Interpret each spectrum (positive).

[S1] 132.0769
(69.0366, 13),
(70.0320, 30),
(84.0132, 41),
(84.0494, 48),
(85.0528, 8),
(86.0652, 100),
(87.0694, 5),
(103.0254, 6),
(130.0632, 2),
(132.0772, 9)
Ion formula C4H10N3O2+; adduct and structure open. A better scan would help confirm this. Much of the strong signal is not assigned to this ion. Retention 20 s.

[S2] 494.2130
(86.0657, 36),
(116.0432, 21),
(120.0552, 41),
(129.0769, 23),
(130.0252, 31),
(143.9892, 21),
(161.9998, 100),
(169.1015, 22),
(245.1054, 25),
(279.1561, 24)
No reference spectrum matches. No formula scored well. Fragments with one fitting formula: 169.1015 C13H13+, 120.0552 C6H6N3+. Retention 166 s.

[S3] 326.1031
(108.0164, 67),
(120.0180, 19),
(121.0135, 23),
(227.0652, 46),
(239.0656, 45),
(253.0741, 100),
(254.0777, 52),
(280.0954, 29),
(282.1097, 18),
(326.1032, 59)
Best ion formula, uncertain: C18H16NO5+. Much of the strong signal is not assigned to this ion. Retention 161 s.

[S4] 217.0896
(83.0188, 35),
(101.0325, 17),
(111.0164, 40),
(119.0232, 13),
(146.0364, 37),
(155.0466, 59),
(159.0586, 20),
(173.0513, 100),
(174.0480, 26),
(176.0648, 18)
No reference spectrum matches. No formula scored well. Retention 172 s.

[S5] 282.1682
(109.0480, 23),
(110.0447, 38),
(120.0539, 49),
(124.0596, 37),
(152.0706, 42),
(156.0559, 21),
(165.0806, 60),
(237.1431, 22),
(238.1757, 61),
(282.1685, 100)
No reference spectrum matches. No formula scored well. Retention 95 s.

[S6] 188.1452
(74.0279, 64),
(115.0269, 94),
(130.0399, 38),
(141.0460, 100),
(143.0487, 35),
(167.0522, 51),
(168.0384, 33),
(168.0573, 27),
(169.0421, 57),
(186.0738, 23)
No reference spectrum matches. No formula scored well. Retention 143 s.

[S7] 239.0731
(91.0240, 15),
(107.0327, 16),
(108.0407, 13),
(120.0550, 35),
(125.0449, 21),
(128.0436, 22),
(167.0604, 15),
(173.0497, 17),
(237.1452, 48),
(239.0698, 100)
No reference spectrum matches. No formula scored well. Retention 168 s.

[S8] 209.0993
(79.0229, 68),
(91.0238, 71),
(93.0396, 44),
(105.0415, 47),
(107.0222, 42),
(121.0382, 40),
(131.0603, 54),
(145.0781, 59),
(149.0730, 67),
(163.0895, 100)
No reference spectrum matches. No formula scored well. Retention 175 s.

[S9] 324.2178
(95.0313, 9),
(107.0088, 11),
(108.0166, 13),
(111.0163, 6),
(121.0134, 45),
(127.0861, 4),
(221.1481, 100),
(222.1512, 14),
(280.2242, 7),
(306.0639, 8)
Best ion formula, uncertain: C18H30NO4+. A better scan would help confirm this. Much of the strong signal is not assigned to this ion. Retention 141 s.

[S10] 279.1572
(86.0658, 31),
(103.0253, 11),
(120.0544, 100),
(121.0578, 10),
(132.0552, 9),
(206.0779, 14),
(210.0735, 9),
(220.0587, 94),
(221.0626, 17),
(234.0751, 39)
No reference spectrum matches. No formula scored well. Fragments with one fitting formula: 132.0552 C7H6N3+. Retention 166 s.

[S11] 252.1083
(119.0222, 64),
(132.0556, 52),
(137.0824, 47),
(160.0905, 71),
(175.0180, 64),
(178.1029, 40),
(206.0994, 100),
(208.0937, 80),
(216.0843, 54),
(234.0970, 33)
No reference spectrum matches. No formula scored well. Neutral losses: H2O to 234.0970. Fragments with one fitting formula: 132.0556 C7H6N3+. Retention 154 s.

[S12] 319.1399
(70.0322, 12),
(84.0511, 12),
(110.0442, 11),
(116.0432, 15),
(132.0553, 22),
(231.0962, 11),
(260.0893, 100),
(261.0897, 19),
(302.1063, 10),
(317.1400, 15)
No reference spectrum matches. No formula scored well. Fragments with one fitting formula: 132.0553 C7H6N3+. Retention 147 s.

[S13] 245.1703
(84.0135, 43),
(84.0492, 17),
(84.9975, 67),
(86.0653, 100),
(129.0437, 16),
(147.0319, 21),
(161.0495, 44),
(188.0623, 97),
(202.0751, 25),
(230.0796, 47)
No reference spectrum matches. No formula scored well. Retention 139 s.

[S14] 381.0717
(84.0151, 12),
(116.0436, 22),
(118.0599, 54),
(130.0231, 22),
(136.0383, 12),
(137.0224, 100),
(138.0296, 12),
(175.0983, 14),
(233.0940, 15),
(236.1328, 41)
Reads as inorganic or metal-containing ion. A better scan would help confirm this. Retention 20 s.

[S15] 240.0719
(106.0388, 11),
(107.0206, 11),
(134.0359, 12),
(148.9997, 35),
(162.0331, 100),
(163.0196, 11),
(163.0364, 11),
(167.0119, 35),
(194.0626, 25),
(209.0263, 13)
Reads as calcium adduct ion (CaC10H17N2Cl+). Retention 108 s.

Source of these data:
Source: Agaricus californicus
Instrument: impact HD
Setting: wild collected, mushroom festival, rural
Material: mushroom fruiting body tissue
Extract: methanol
Study: Mount Pisgah Mushrooms 2019 Samples
Tags: Mushrooms, Mount Pisgah
